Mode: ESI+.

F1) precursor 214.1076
61.0401:0.32 70.0655:0.87[C4H8N+] 72.0811:0.80[C4H10N+] 84.0445:0.52[C4H6NO+] 86.0965:0.57[C5H12N+] 124.0759:0.28[C7H10NO+] 128.0709:0.32[C6H10NO2+] 130.0500:0.77[C5H8NO3+] 135.0917:0.62 149.1074:0.47 177.1024:1.00 195.1128:0.67 196.0965:0.28[C10H14NO3+] 214.1064:0.40[C10H16NO4+ (precursor)]
Assignment: Ion C10H16NO4+, likely [M+H]+ of C10H15NO4; structure open. RT = 47 s

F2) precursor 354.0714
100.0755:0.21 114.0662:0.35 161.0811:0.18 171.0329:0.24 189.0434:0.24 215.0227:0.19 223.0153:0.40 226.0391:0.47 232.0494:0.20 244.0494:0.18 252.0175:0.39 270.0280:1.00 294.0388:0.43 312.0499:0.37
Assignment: Likely metal adduct ion. RT = 48 s

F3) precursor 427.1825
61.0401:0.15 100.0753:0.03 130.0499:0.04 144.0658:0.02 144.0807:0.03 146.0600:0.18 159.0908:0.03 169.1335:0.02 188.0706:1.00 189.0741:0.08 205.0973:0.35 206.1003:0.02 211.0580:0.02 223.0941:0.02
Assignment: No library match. Tentative formulas, best first: C18H27N4O8+ (score 0.12, explains 89%). RT = 52 s

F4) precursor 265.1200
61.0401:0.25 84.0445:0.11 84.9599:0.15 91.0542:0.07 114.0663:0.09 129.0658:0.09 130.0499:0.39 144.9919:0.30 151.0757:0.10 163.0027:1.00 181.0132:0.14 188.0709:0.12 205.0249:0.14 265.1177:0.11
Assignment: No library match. No confident formula. By mass alone: 151.0757 C9H11O2+, 130.0499 C5H8NO3+, 129.0658 C5H9N2O2+, 91.0542 C7H7+, 84.0445 C4H6NO+. RT = 48 s

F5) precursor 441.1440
85.0285:0.12[C4H5O2+] 94.0651:0.29[C6H8N+] 108.0443:0.43[C6H6NO+] 118.0650:0.09[C8H8N+] 124.0393:0.09[C6H6NO2+] 124.0869:0.51[C6H10N3+ (piece *Nc1nc(C)cc(C)n1)] 156.0113:0.10[C6H6NO2S+] 204.0438:0.85 254.1019:0.10[C12H16NO5+ (piece *c1ccc(NC2OC(CO)C(O)C(O)C2O)cc1)] 279.0905:0.11[C12H15N4O2S+ (piece *Nc1ccc(S(=O)(=O)Nc2nc(C)cc(C)n2)cc1)] 318.0640:0.09[C12H16NO7S+ (piece *S(=O)(=O)c1ccc(NC2OC(CO)C(O)C(O)C2O)cc1)] 357.1449:0.12 405.1658:0.12 441.1438:1.00[C18H25N4O7S+ (precursor)]
Assignment: [M+H]+ of C18H24N4O7S, probably Cc1cc(C)nc(NS(=O)(=O)c2ccc(NC3OC(CO)C(O)C(O)C3O)cc2)n1. Likely class: Benzene and substituted derivatives. RT = 49 s.
Ranked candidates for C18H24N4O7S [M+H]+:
  71% Cc1cc(C)nc(NS(=O)(=O)c2ccc(NC3OC(CO)C(O)C(O)C3O)cc2)n1
  29% something else

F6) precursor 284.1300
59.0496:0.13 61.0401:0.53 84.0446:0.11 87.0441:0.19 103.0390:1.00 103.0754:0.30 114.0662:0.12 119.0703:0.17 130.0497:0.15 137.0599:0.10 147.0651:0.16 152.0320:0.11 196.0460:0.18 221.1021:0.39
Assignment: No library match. No confident formula. By mass alone: 137.0599 C8H9O2+, 130.0497 C5H8NO3+, 119.0703 C5H11O3+, 103.0754 C5H11O2+, 103.0390 C4H7O3+, 87.0441 C4H7O2+, 84.0446 C4H6NO+, 59.0496 C3H7O+. RT = 54 s

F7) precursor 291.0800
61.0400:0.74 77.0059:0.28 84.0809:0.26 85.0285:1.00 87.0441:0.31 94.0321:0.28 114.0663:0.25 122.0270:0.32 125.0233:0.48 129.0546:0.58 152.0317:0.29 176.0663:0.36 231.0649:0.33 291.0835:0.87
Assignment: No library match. Tentative formulas, best first: C14H15N2O3S+ (score 0.08, explains 69%). By mass alone: 125.0233 C6H5O3+, 114.0663 C4H8N3O+, 87.0441 C4H7O2+, 85.0285 C4H5O2+, 84.0809 C5H10N+. Possible markers: 84.0809 (lysine or pipecolate immonium). RT = 43 s

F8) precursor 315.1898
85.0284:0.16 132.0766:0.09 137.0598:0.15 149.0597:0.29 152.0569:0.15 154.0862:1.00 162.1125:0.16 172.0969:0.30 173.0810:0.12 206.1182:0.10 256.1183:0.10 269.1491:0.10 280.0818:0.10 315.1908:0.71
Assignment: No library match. No confident formula. By mass alone: 173.0810 C8H13O4+, 172.0969 C8H14NO3+, 162.1125 C7H16NO3+, 154.0862 C8H12NO2+, 85.0284 C4H5O2+. RT = 44 s

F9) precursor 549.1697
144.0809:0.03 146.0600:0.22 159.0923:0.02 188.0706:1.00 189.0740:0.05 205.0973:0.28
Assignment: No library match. No confident formula. RT = 52 s

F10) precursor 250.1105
61.0401:1.00 62.0605:0.09[C2H8NO+] 76.0218:0.05[C2H6NS+] 107.0492:0.04 111.0441:0.19[C6H7O2+] 129.0546:0.97[C6H9O3+] 130.0580:0.12 135.0441:0.06[C8H7O2+] 144.0477:0.07[C6H10NOS+] 171.0652:0.16[C8H11O4+] 172.0688:0.04 188.0705:0.06 189.0757:0.15 204.0692:0.05[C8H14NO3S+]
Assignment: Tentative composition C10H20NO4S+. This scan alone may not settle the call. RT = 53 s

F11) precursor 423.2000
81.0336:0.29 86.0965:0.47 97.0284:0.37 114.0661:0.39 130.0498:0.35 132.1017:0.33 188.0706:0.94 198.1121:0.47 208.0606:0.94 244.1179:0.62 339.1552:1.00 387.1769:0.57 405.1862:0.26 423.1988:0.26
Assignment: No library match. No confident formula. By mass alone: 132.1017 C6H14NO2+, 130.0498 C5H8NO3+, 114.0661 C4H8N3O+, 97.0284 C5H5O2+, 86.0965 C5H12N+, 81.0336 C5H5O+. Possible markers: 86.0965 (leucine or isoleucine immonium). RT = 50 s

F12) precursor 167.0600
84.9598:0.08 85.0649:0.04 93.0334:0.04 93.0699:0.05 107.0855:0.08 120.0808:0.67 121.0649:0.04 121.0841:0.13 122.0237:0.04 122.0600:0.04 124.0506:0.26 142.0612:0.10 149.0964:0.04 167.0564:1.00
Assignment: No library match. No confident formula. By mass alone: 85.0649 C5H9O+. RT = 47 s

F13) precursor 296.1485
60.0812:0.11[C3H10N+] 85.0285:1.00[C4H5O2+] 100.0756:0.17[C5H10NO+] 107.0491:0.11[C7H7O+] 144.1018:0.03 169.1335:0.09 237.0756:0.08[C12H13O5+] 296.1482:0.36[C15H22NO5+ (precursor)]
Assignment: Ion C15H22NO5+, likely [M+H]+ of C15H21NO5; structure open. RT = 51 s.
Ranked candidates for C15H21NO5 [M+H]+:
  26% 4-hydroxyphenylacetoylcarnitine, C[N+](C)(C)CC(CC(=O)[O-])OC(=O)Cc1ccc(O)cc1
  74% something else

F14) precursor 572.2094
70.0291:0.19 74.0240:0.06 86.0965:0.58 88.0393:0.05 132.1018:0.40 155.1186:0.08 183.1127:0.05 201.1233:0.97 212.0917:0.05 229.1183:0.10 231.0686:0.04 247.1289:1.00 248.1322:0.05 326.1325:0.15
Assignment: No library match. Tentative formulas, best first: C25H38N3O8S2+ (score 0.13, explains 96%). By mass alone: 132.1018 C6H14NO2+, 86.0965 C5H12N+, 74.0240 C2H4NO2+, 70.0291 C3H4NO+. Possible markers: 86.0965 (leucine or isoleucine immonium). RT = 43 s

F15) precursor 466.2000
86.0965:0.49[C5H12N+] 108.0444:0.29[C6H6NO+] 132.1019:0.28[C6H14NO2+] 145.0610:0.36[C5H9N2O3+] 150.0549:0.79[C8H8NO2+] 180.0656:0.59[C9H10NO3+] 189.1240:0.23[C8H17N2O3+] 191.0663:0.62[C6H11N2O5+] 194.0450:0.24[C9H8NO4+] 251.0652:0.25 267.1342:0.25[C13H19N2O4+] 364.1512:0.31[C17H22N3O6+] 382.1607:1.00[C17H24N3O7+] 412.1713:0.29[C18H26N3O8+]
Assignment: Ion C18H32N3O11+, likely [M+H]+ of C18H31N3O11; structure open. RT = 44 s

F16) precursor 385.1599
100.0757:1.00[C5H10NO+] 112.0507:0.23 114.0662:0.27 120.0811:0.12[C8H10N+] 132.0445:0.52[C8H6NO+] 146.0601:0.33[C9H8NO+] 148.1119:0.45[C10H14N+] 150.0551:0.13[C8H8NO2+] 156.0771:0.13 169.1335:0.82[C9H17N2O+] 190.0606:0.17 192.0659:0.46[C10H10NO3+] 252.0727:0.54 301.1176:0.27[C16H17N2O4+]
Assignment: Tentative composition C17H25N2O8+. The call may need more than this one scan. RT = 43 s

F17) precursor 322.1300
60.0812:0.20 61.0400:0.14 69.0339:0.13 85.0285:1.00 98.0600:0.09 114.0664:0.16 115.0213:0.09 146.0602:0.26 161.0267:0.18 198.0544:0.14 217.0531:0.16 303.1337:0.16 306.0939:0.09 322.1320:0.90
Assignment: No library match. No confident formula. By mass alone: 114.0664 C4H8N3O+, 98.0600 C5H8NO+, 85.0285 C4H5O2+, 69.0339 C4H5O+, 60.0812 C3H10N+. Possible markers: 85.0285 (the acylcarnitine marker). RT = 46 s

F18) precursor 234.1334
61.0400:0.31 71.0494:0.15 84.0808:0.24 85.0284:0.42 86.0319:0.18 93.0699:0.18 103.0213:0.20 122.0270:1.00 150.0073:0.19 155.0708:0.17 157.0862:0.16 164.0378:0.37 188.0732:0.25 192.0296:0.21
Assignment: Composition C10H20NO5+; not identified further. This scan alone may not settle the call. Some main peaks are unassigned, so the spectrum may be mixed. RT = 51 s

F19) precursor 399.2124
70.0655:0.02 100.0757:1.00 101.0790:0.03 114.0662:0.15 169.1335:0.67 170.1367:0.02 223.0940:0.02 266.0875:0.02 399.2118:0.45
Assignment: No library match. No confident formula. By mass alone: 169.1335 C9H17N2O+, 114.0662 C4H8N3O+, 100.0757 C5H10NO+. RT = 45 s

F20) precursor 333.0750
72.0810:0.11[C4H10N+] 85.0285:0.08[C4H5O2+] 90.0551:0.08[C3H8NO2+] 114.0663:0.08 129.0544:0.06[C6H9O3+] 141.0117:0.71[C5H5N2OS+] 167.0816:0.21[C8H11N2O2+] 169.0067:1.00[C6H5N2O2S+] 187.1076:0.16[C8H15N2O3+] 194.0924:0.06 201.0328:0.56[C7H9N2O3S+] 213.0756:0.08[C10H13O5+] 221.0925:0.07[C11H13N2O3+] 245.0332:0.07
Assignment: Tentatively COC(=O)Cc1cn(C2OC(CO)C(O)C2O)c(=S)[nH]c1=O or a related isomer (C12H16N2O7S, [M+H]+). Likely class: Pyrimidine nucleosides. RT = 52 s.
Ranked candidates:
  38% COC(=O)Cc1cn(C2OC(CO)C(O)C2O)c(=S)[nH]c1=O as [M+H]+
  7% COC(=O)Cc1cn(C2OC(CO)C(O)C2O)c(=O)[nH]c1=S as [M+H]+
  4% COC(=O)CSc1[nH]c(=O)cc[n+]1C1OC(CO)C(O)C1O as [M+H]+
  51% something else

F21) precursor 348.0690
86.0965:0.11 132.0443:0.02 132.1018:0.02 171.0769:0.03 172.0370:1.00[C8H7NNaO2+] 173.0404:0.05 189.0870:0.03 199.0212:0.04[C6H8NaO6+] 201.1233:0.11 217.0822:0.03 257.1488:0.03 348.0693:0.27[C14H15NNaO8+ (precursor)]
Assignment: Ion C14H15NNaO8+, likely [M+Na]+ of C14H15NO8; structure open. RT = 42 s.
Ranked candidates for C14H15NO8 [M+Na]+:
  8% Dihyroxy-1H-indole glucuronide I, O=C(O)C1OC(Oc2cc3[nH]ccc3cc2O)C(O)C(O)C1O
  5% O=C1Nc2ccccc2C1OC1OC(C(=O)O)C(O)C(O)C1O (in silico)
  87% something else

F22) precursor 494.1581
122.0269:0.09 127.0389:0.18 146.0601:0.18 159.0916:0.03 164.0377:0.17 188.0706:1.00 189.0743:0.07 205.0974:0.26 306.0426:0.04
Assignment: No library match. Tentative formulas, best first: C22H28N3O8S+ (score 0.28, explains 97%). By mass alone: 127.0389 C6H7O3+. RT = 51 s

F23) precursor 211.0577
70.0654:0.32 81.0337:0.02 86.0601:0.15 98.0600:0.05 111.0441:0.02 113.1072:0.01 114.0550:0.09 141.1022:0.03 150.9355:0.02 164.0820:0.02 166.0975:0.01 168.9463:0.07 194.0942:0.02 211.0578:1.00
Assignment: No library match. No confident formula. By mass alone: 111.0441 C6H7O2+, 81.0337 C5H5O+. RT = 48 s

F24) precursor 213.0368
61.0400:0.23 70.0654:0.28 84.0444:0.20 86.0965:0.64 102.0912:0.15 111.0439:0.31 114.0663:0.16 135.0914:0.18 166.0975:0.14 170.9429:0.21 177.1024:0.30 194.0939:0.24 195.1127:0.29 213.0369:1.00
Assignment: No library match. No confident formula. By mass alone: 111.0439 C6H7O2+. RT = 44 s

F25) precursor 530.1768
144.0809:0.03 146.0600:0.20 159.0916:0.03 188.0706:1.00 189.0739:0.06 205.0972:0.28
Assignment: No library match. Tentative formulas, best first: C25H28N3O10+ (score 0.15, explains 96%). RT = 49 s

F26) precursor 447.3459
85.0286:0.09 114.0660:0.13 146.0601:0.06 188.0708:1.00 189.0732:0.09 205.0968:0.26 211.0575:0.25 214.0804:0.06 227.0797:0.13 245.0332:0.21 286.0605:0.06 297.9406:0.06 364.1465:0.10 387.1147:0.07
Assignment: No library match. No confident formula. By mass alone: 114.0660 C4H8N3O+, 85.0286 C4H5O2+. RT = 52 s

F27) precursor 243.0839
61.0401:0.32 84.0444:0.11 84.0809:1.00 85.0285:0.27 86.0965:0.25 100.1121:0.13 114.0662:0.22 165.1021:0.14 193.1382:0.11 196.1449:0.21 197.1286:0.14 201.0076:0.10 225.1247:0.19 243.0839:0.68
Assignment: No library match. No confident formula. By mass alone: 114.0662 C4H8N3O+, 85.0285 C4H5O2+, 84.0809 C5H10N+, 84.0444 C4H6NO+. Possible markers: 84.0809 (lysine or pipecolate immonium). RT = 52 s

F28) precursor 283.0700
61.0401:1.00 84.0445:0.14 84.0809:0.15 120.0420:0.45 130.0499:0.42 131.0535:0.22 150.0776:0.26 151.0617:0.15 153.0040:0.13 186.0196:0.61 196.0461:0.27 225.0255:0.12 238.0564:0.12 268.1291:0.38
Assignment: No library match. No confident formula. By mass alone: 151.0617 C6H7N4O+, 150.0776 C6H8N5+, 130.0499 C5H8NO3+, 84.0809 C5H10N+, 84.0445 C4H6NO+. RT = 42 s

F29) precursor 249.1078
61.0401:0.84 83.0492:0.03 107.0491:0.06[C7H7O+] 111.0440:0.18[C6H7O2+] 120.0808:0.02 129.0546:1.00[C6H9O3+] 130.0498:0.06[C5H8NO3+] 130.0583:0.02 135.0440:0.08[C8H7O2+] 144.0478:0.03 153.0548:0.04[C8H9O3+] 171.0652:0.21[C8H11O4+] 189.0757:0.17[C8H13O5+] 231.0681:0.03
Assignment: Ion C9H17N2O6+, likely [M+H]+ of C9H16N2O6; structure open. RT = 54 s

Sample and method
Organism: Homo sapiens
Instrument: Q Exactive
Study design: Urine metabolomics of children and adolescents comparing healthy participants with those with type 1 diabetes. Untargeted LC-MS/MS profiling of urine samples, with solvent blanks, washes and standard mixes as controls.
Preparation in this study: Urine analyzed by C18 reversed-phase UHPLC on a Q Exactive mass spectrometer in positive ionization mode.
Clinical group: type 1 diabetes
Material: urine
Method: C18 RP-UHPLC positive mode, Q Exactive
Study: SEED Grants - - Urine
Tags: GNPS, Urine, SEED Grants, Metabolomics
